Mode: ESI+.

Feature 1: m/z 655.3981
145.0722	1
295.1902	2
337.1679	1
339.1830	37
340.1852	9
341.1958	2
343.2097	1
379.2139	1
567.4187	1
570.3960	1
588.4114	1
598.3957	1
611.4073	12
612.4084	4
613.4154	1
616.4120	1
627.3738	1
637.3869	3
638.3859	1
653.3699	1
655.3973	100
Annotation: Likely formula C40H56O6 ([M+Na]+, ion C40H56NaO6+). RT = 329 s

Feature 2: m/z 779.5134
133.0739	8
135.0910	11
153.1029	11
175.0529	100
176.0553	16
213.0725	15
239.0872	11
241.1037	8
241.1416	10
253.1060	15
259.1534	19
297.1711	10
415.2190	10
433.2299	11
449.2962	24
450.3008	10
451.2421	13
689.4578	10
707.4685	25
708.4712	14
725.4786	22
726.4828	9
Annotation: Mass differences fit 3 H2O to 725.4786. RT = 329 s

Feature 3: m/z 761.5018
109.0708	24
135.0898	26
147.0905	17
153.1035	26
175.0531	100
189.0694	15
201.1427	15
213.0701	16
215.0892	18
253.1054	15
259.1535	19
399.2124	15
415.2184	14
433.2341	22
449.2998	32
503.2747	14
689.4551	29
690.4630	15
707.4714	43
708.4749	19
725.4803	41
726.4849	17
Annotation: Mass differences fit 2 H2O to 725.4803. RT = 330 s

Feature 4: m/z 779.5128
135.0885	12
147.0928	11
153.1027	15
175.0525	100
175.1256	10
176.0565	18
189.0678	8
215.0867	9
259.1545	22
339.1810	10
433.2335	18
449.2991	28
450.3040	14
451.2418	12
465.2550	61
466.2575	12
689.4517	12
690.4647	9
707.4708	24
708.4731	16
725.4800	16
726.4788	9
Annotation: Mass differences fit 3 H2O to 725.4800. By mass alone: 153.1027 C8H13N2O+. RT = 331 s

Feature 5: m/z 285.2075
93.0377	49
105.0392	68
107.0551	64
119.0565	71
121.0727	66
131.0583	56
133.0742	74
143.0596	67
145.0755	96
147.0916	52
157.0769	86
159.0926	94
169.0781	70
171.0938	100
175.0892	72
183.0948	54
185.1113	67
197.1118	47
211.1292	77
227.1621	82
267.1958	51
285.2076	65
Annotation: Mass differences fit H2O to 267.1958. By mass alone: 147.0916 C9H11N2+, 145.0755 C9H9N2+. RT = 334 s

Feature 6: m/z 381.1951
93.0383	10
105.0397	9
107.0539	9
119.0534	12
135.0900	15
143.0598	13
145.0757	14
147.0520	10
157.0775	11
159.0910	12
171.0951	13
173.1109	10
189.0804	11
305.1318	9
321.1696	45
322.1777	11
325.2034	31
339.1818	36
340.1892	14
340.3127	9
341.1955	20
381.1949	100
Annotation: Ion formula probably C19H22FN8+. A better scan would help confirm this. RT = 334 s

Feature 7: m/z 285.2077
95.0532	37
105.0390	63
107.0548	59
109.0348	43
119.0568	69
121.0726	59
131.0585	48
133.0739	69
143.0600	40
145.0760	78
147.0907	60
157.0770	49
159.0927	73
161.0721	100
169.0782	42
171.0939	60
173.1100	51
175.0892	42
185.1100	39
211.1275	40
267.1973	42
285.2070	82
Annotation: Mass differences fit H2O to 267.1973. By mass alone: 145.0760 C9H9N2+, 143.0600 C9H7N2+. RT = 337 s

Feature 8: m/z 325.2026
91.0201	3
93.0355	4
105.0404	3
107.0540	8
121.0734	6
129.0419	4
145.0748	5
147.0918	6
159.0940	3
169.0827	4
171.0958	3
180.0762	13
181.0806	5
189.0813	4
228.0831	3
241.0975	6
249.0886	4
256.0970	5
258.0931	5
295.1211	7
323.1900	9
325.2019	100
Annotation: Ion formula probably C18H29O5+. Possibly formed in the source. RT = 337 s

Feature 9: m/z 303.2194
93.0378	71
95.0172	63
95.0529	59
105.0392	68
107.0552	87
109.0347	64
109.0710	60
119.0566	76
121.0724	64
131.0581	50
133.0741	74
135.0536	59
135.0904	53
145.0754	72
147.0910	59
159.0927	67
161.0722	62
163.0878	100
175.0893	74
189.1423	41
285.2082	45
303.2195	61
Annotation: Mass differences fit H2O to 285.2082. RT = 338 s

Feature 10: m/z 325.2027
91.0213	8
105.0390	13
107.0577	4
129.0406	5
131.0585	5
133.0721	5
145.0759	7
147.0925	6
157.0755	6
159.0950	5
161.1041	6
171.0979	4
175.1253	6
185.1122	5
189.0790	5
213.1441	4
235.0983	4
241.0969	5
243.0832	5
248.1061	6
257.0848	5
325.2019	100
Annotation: Ion formula probably C18H29O5+. Possibly formed in the source. RT = 338 s

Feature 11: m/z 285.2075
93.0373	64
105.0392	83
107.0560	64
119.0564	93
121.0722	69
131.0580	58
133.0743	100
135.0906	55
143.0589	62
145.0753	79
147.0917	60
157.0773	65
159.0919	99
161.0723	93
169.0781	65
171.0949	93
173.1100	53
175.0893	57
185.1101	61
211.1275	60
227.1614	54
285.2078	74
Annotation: By mass alone: 159.0919 C10H11N2+, 147.0917 C9H11N2+. Commonly read as 159.0919 (tryptophan immonium), though other structures fit. RT = 339 s

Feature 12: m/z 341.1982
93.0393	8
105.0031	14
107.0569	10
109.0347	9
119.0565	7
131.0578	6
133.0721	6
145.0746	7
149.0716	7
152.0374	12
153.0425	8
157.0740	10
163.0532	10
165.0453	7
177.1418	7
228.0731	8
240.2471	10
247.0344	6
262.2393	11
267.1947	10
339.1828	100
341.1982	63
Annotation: Ranked ion formulas (unconfirmed): C19H25N4O2+ 0.13. RT = 339 s

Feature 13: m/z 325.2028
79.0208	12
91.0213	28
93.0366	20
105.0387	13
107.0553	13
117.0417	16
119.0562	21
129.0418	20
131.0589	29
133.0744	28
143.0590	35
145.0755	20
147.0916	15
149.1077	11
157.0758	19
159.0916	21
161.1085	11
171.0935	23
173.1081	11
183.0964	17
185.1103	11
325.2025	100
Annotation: Ion formula probably C18H29O5+. Possibly formed in the source. Much of the strong signal is not assigned to this ion. RT = 340 s

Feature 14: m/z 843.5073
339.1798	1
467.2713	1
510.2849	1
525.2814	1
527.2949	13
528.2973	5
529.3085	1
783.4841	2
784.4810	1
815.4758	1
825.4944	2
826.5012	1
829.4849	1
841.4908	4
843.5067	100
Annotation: Mass differences fit H2O to 825.4944, C2H4O2 to 783.4841. RT = 340 s

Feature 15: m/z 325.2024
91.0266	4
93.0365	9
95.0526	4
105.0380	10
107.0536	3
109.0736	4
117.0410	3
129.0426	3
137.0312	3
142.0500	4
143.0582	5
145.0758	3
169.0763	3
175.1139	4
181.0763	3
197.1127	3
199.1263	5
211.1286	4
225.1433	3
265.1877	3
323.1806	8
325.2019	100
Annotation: Ion formula probably C18H29O5+. Possibly formed in the source. RT = 342 s

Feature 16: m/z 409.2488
98.9424	3
124.9926	16
133.0766	3
145.0726	4
155.0634	6
159.0924	4
173.1121	4
175.0523	5
183.0991	4
191.0857	4
193.0631	12
211.0745	100	C14H11O2+
212.0794	6
215.0871	4
215.1580	4
221.1320	11	C17H17+
323.1712	18
342.1711	5
351.1836	5
391.2382	16	C25H31N2O2+
392.2417	4
409.2461	41	C25H33N2O3+ precursor
Annotation: Ion formula probably C25H33N2O3+. RT = 342 s

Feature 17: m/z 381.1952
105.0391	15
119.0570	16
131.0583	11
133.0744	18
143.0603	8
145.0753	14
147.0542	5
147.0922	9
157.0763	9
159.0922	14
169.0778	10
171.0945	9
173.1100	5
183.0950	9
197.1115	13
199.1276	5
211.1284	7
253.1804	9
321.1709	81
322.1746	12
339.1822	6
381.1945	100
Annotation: By mass alone: 159.0922 C10H11N2+, 157.0763 C10H9N2+, 147.0922 C9H11N2+, 143.0603 C9H7N2+. Commonly read as 159.0922 (tryptophan immonium), though other structures fit. RT = 343 s

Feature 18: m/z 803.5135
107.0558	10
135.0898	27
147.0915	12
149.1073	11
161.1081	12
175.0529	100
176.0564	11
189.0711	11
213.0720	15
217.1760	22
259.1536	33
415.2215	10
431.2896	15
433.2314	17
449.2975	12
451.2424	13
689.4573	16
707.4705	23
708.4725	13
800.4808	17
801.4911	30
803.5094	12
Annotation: By mass alone: 149.1073 C9H13N2+, 147.0915 C9H11N2+. RT = 347 s

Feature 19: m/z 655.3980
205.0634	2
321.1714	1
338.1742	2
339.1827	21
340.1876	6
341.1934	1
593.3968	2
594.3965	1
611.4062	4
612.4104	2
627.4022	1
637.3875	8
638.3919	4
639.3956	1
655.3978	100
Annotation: Likely formula C40H56O6 ([M+Na]+, ion C40H56NaO6+). RT = 347 s

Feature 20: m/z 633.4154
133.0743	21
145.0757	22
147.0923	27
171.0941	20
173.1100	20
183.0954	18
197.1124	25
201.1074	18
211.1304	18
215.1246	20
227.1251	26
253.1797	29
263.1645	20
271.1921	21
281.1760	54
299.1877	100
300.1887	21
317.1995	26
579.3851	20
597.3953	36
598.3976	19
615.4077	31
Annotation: Ion formula C40H57O6+; adduct and structure open. Another ion of the same compound would help confirm this. Much of the strong signal is not assigned to this ion. RT = 348 s

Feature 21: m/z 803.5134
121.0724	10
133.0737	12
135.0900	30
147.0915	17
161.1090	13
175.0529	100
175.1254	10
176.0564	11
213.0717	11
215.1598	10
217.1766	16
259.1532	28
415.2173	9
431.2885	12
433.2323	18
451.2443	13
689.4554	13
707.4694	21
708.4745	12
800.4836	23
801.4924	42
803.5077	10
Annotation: By mass alone: 147.0915 C9H11N2+. RT = 349 s

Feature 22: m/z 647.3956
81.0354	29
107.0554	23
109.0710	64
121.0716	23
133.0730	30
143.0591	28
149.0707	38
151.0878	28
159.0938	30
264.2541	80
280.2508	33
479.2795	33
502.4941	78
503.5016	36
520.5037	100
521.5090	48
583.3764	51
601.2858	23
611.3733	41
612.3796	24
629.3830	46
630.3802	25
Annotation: Mass differences fit H2O to 629.3830, 2 H2O to 611.3733. RT = 350 s

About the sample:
Source: Sarcophyton glaucum
Mass spectrometer: maXis
Study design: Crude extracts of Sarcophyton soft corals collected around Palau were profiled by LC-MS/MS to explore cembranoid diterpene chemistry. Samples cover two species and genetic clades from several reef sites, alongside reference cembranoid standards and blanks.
Strain: S. glaucum clade F
Extract: dichloromethane-methanol (1:1)
Method: C18 reverse phase, ESI positive, maXis
Latitude and longitude as deposited: 7.27 N, 134.53 E
Setting: Short Drop-Off
Material: soft coral crude extract
Study: Sarcophyton coral samples from Palau
Tags: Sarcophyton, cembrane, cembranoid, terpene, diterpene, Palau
